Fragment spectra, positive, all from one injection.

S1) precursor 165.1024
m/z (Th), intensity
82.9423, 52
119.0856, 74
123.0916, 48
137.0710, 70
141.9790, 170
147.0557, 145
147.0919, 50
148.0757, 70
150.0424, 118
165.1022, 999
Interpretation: Ion formula probably C9H13N2O+. Eluted at 1.0 min.

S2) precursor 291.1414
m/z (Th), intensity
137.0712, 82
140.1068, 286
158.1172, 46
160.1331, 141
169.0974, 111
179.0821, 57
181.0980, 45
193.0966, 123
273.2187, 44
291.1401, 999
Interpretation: Tentative formulas, best first: C9H19N6O5+ 0.25. Fragments with one fitting formula: 169.0974 C8H13N2O2+, 160.1331 C8H18NO2+, 140.1068 C8H14NO+, 137.0712 C7H9N2O+. Eluted at 1.0 min.

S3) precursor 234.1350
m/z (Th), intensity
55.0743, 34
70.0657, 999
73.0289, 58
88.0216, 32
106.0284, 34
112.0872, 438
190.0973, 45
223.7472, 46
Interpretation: Fragments with one fitting formula: 112.0872 C5H10N3+, 73.0289 C3H5O2+. Eluted at 1.0 min.

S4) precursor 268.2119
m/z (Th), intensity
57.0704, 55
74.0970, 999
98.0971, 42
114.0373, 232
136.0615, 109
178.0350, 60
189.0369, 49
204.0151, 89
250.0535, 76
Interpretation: Fragments with one fitting formula: 74.0970 C4H12N+, 57.0704 C4H9+. Eluted at 1.2 min.

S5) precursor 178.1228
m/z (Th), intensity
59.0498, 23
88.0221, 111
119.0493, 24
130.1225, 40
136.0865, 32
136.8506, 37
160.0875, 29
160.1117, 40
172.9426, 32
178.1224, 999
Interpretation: Ion C11H16NO+, likely [M+H]+ of C11H15NO; structure open. Eluted at 0.9 min.

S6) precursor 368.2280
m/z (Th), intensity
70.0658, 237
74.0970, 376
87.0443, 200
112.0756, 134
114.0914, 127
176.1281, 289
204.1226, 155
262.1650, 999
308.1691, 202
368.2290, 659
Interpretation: Fragments with one fitting formula: 114.0914 C6H12NO+, 112.0756 C6H10NO+, 87.0443 C4H7O2+. Eluted at 1.0 min.

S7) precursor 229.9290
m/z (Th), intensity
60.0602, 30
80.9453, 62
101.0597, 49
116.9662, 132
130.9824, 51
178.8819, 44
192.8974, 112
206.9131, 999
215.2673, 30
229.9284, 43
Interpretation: Likely inorganic or metal-containing ion. Eluted at 0.7 min.

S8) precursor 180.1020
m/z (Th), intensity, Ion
80.0499, 90, C5H6N+ (C5H8O2 lost)
81.0009, 48, 
91.0550, 185, C7H7+ (C3H7NO2 lost)
122.0602, 55, C7H8NO+ (C3H6O lost)
134.0965, 91, C9H12N+ (CH2O2 lost)
137.0834, 35, 
144.0798, 42, 
162.0912, 455, C10H12NO+ (H2O lost)
174.9842, 79, 
180.1018, 999, C10H14NO2+ (precursor)
Interpretation: Ion C10H14NO2+, likely [M+H]+ of C10H13NO2; structure open. Eluted at 1.0 min.

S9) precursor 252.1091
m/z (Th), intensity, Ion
73.0290, 36, 
104.1072, 33, 
123.0786, 88, 
136.0619, 999, C5H6N5+ protonated adenine
152.0554, 26, 
178.0954, 29, 
193.2184, 25, 
200.2196, 23, 
Interpretation: [M+H]+ of C10H13N5O3, probably 5'-deoxyadenosine, CC1OC(n2cnc3c(N)ncnc32)C(O)C1O. Eluted at 1.0 min.
Candidates for C10H13N5O3 [M+H]+, with the chance of each: 5'-deoxyadenosine, CC1OC(n2cnc3c(N)ncnc32)C(O)C1O: 0.79; none of these: 0.21

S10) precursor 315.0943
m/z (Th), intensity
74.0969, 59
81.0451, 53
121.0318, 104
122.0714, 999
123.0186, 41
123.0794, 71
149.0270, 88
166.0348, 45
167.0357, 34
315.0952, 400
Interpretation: Tentative formulas, best first: C12H19N4O2S2+ 0.18. Fragments with one fitting formula: 122.0714 C6H8N3+, 81.0451 C4H5N2+, 74.0969 C4H12N+. Eluted at 0.9 min.

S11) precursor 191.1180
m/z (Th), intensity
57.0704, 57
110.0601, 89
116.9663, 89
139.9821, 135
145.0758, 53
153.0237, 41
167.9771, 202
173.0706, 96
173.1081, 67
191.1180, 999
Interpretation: Ion formula probably C11H15N2O+. Another ion of the same compound would help confirm this. Eluted at 1.3 min.

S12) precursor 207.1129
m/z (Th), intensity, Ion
89.9831, 36, 
100.0761, 381, C5H10NO+ (C6H5NO lost)
108.0444, 164, C6H6NO+ (C5H9NO lost)
120.0806, 46, C8H10N+ (C3H5NO2 lost)
148.0751, 43, C9H10NO+ (C2H5NO lost)
162.0555, 34, C9H8NO2+ (C2H7N lost)
189.0669, 40, 
189.1017, 123, C11H13N2O+ (H2O lost)
190.8139, 35, 
207.1127, 999, C11H15N2O2+ (precursor)
Interpretation: Ion C11H15N2O2+, likely [M+H]+ of C11H14N2O2; structure open. Eluted at 1.3 min.

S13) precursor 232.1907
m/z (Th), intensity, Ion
57.0340, 65, C3H5O+ (C9H21NO2 lost)
57.0705, 53, C4H9+ (C8H17NO3 lost)
70.0655, 60, C4H8N+ (C8H18O3 lost)
74.0970, 195, C4H12N+ (C8H14O3 lost)
88.0761, 436, C4H10NO+ (C8H16O2 lost)
150.1127, 245, C6H16NO3+ (C6H10 lost)
174.1280, 72, 
214.1802, 76, C12H24NO2+ (H2O lost)
218.2723, 118, 
232.1907, 999, C12H26NO3+ (precursor)
Interpretation: Ion C12H26NO3+, likely [M+H]+ of C12H25NO3; structure open. Eluted at 1.3 min.
Candidates for C12H25NO3 [M+H]+, with the chance of each: 2-[cyclohexyl-[2-(2-hydroxyethoxy)ethyl]amino]ethanol, OCCOCCN(CCO)C1CCCCC1: 0.48; none of these: 0.52

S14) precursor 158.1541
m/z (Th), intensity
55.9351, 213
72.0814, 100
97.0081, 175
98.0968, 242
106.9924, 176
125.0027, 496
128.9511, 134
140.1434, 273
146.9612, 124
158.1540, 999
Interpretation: Ion formula probably C9H20NO+. Eluted at 0.8 min.

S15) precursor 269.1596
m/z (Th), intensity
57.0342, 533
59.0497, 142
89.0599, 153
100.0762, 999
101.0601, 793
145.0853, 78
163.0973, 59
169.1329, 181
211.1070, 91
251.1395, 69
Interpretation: Fragments with one fitting formula: 100.0762 C5H10NO+, 89.0599 C4H9O2+, 59.0497 C3H7O+. Possible markers: 89.0599 (polyethylene glycol unit). Eluted at 1.0 min.

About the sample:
Source given for the study: environmental samples
Instrument: Q Exactive HF
Preparation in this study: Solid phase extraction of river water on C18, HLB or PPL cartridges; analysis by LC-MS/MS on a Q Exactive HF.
Run details: material: river water dissolved organic matter; extract: PPL solid phase extraction
Dataset: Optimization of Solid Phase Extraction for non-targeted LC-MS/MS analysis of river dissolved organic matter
